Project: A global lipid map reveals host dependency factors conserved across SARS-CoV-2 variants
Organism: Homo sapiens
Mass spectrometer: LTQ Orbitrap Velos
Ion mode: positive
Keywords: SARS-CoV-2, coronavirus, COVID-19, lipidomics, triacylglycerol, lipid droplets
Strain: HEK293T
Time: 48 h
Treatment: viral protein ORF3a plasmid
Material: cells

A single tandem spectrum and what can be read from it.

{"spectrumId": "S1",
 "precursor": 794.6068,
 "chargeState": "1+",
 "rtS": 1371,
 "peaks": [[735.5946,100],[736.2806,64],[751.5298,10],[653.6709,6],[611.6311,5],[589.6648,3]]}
Tentatively the lipid PC O-36:2 (C44H86NO7P, [M+Na]+). This scan alone may not settle the call.
